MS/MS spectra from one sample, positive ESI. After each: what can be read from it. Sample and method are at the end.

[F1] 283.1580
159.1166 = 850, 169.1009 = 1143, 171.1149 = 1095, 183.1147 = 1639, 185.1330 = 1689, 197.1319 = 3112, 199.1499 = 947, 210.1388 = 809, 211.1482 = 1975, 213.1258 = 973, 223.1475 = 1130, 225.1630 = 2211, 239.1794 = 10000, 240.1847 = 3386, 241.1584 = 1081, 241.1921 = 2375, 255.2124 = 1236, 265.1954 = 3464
By mass alone: 159.1166 C12H15+. Eluted at 4.2 min.

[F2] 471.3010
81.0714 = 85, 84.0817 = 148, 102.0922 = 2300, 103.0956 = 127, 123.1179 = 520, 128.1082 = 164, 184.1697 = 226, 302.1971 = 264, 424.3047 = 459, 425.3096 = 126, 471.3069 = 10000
By mass alone: 123.1179 C9H15+, 102.0922 C5H12NO+, 84.0817 C5H10N+. Tentative formulas, best first: C31H39N2O2+ 0.21. Eluted at 4.3 min.

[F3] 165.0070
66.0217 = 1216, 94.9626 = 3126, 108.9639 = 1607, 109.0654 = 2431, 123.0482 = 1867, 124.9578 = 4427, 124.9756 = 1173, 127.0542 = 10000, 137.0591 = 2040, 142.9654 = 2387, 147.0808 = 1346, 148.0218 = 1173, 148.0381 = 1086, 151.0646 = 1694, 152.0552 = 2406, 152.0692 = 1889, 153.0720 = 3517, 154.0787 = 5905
No annotation. Eluted at 4.3 min.

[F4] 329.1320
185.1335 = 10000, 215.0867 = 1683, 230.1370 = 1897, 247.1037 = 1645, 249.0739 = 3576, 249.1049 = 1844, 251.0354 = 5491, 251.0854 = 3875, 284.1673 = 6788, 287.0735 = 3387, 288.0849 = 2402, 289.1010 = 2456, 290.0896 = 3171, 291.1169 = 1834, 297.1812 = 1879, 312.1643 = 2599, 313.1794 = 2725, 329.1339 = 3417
Precursor loses C6H6 to 251.0854. Eluted at 4.3 min.

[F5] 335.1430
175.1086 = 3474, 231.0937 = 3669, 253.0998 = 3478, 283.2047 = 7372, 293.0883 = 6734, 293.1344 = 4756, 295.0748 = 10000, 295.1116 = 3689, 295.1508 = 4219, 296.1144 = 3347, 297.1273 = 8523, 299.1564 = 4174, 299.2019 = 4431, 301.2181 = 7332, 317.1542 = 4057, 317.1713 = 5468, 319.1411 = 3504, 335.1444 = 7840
Not annotated. Eluted at 4.4 min.

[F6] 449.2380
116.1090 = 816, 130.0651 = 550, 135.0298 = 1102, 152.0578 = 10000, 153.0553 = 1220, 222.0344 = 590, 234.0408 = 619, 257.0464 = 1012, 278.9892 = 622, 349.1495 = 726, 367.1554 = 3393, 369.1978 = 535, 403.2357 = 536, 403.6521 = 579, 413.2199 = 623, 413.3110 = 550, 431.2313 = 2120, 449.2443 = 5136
By mass alone: 153.0553 C8H9O3+, 130.0651 C9H8N+. Eluted at 4.5 min.

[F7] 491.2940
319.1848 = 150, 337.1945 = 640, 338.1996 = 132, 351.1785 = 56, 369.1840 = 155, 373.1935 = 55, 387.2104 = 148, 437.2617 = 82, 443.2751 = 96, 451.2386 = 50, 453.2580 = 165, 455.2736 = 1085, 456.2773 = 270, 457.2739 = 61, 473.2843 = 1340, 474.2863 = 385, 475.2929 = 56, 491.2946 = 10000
Precursor loses H2O to 473.2843, 2 H2O to 455.2736. Eluted at 4.5 min.

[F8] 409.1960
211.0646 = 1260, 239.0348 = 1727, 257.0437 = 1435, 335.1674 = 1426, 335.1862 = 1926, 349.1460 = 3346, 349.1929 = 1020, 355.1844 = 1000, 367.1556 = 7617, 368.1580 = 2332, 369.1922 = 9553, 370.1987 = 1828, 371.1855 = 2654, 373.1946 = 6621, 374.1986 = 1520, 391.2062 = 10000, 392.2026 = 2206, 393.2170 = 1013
Probably not a sample metabolite as such: calcium adduct ion, CaC18H33N4O2S+. Eluted at 4.5 min.

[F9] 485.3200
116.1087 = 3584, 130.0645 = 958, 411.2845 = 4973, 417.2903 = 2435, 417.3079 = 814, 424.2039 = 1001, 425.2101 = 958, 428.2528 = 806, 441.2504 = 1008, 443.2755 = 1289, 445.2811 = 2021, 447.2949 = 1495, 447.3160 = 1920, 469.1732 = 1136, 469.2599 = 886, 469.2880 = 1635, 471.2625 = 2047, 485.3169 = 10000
No confident match or formula. Eluted at 4.5 min.

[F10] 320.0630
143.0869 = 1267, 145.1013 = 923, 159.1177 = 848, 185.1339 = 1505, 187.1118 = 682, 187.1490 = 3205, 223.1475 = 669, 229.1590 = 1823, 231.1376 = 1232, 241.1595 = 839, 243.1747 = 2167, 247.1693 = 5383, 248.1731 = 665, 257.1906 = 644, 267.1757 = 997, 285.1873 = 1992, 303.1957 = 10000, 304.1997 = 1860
Unknown. Eluted at 4.5 min.

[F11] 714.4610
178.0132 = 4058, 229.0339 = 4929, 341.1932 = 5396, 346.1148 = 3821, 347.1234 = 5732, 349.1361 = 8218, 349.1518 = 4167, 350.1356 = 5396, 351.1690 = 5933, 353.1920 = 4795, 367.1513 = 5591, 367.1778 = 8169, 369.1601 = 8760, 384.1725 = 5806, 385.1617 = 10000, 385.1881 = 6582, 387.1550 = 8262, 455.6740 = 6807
Tentative formulas, best first: C38H68NO9S+ 0.14. Eluted at 4.6 min.

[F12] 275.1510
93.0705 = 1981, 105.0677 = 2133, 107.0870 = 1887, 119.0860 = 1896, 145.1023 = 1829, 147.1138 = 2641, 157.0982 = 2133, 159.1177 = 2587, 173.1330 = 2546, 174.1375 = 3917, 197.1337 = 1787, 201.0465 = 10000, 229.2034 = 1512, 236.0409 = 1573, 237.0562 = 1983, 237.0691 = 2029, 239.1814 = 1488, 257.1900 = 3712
By mass alone: 173.1330 C13H17+, 159.1177 C12H15+, 119.0860 C9H11+, 93.0705 C7H9+. Eluted at 4.6 min.

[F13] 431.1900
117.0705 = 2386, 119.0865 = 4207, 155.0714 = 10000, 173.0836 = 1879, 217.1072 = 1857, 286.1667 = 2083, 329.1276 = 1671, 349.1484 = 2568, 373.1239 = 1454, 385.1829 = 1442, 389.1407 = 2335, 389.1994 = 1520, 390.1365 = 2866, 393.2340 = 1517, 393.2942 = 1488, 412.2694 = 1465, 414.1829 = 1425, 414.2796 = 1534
By mass alone: 119.0865 C9H11+, 117.0705 C9H9+. Eluted at 4.6 min.

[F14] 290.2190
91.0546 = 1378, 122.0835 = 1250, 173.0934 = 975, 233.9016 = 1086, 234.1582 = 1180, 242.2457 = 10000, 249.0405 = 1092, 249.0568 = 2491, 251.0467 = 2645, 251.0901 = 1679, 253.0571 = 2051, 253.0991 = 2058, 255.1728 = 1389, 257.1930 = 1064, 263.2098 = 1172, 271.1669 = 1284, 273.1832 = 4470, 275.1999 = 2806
Unassigned. Eluted at 4.7 min.

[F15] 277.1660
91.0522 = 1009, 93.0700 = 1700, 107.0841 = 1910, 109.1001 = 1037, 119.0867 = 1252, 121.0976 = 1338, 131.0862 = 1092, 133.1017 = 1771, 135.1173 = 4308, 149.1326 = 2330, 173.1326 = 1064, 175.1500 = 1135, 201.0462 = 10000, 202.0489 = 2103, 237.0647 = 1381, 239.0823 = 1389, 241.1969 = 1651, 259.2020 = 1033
By mass alone: 173.1326 C13H17+, 149.1326 C11H17+, 93.0700 C7H9+. Eluted at 4.7 min.

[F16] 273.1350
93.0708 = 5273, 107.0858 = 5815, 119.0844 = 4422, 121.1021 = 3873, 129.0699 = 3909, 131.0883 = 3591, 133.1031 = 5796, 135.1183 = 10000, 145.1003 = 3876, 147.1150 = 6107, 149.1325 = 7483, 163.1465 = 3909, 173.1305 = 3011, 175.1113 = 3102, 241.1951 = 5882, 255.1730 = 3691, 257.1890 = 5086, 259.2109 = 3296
Best ion formula, uncertain: C14H17N4O2+. This spectrum alone may not be enough to confirm it. Eluted at 4.8 min.

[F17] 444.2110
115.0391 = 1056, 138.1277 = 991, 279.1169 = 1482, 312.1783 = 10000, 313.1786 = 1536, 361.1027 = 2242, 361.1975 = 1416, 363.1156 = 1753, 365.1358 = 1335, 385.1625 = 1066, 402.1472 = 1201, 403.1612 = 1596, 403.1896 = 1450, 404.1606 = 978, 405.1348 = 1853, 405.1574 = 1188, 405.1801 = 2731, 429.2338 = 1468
By mass alone: 138.1277 C9H16N+, 115.0391 C5H7O3+. Eluted at 4.9 min.

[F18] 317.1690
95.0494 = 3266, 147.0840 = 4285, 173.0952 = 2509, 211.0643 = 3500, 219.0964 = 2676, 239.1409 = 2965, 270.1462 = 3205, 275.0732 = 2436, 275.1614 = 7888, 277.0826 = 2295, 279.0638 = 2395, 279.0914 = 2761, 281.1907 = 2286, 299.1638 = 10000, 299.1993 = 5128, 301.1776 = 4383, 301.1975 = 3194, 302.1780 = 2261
By mass alone: 95.0494 C6H7O+. Eluted at 4.9 min.

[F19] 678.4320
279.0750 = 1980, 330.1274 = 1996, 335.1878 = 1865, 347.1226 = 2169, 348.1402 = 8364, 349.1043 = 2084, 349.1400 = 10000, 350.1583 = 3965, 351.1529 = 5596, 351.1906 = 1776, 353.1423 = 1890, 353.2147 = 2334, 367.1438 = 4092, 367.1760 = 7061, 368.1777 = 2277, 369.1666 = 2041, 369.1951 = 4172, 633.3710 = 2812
Tentative formulas, best first: C34H61N3NaO9+ 0.14. Eluted at 4.9 min.

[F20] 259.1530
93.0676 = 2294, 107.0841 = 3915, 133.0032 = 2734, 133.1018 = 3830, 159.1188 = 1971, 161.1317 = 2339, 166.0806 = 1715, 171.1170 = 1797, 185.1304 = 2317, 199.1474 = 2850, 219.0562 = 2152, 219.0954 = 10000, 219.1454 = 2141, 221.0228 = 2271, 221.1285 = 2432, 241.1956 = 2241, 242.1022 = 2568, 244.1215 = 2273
By mass alone: 171.1170 C13H15+, 133.1018 C10H13+. Eluted at 5.0 min.

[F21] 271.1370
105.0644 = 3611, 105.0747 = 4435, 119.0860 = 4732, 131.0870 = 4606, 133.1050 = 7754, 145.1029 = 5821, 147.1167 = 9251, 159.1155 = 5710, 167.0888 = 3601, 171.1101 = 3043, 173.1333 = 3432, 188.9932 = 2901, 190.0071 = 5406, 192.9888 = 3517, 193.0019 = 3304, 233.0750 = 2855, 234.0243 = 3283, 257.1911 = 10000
Best ion formula, uncertain: C14H23O3S+. Eluted at 5.0 min.

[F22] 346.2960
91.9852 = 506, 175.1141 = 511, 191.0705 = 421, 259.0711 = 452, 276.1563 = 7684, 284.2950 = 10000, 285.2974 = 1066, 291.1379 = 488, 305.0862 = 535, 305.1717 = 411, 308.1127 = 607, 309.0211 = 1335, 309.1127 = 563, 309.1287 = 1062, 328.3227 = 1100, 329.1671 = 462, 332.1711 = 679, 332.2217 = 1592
Best ion formula, uncertain: C19H40NO4+. Eluted at 5.0 min.

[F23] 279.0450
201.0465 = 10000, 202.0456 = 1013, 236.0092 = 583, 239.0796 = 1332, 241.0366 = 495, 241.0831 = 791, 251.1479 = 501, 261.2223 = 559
Tentative formulas, best first: C12H11N2O4S+ 0.11. Eluted at 5.0 min.

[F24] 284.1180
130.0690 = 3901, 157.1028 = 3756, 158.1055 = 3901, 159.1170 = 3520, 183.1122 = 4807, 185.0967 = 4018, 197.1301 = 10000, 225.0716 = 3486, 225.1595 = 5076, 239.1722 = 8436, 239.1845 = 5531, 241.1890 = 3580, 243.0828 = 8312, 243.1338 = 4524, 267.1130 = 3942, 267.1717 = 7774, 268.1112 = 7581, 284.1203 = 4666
No confident match or formula. Eluted at 5.0 min.

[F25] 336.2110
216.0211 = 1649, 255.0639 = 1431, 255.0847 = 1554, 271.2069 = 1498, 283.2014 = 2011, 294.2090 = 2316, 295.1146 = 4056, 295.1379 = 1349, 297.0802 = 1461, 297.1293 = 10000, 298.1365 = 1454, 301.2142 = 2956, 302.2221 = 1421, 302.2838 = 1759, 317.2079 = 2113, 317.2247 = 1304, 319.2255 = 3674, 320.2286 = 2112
Precursor loses H2S to 302.2221. Eluted at 5.1 min.

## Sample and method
Organism or sample type: Lecanicillium psalliotae
MS platform: Xevo TQ MS
Study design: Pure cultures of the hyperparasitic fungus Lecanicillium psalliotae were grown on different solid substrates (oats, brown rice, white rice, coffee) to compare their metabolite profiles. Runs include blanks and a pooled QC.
Strain: H35
Medium: white rice
Title: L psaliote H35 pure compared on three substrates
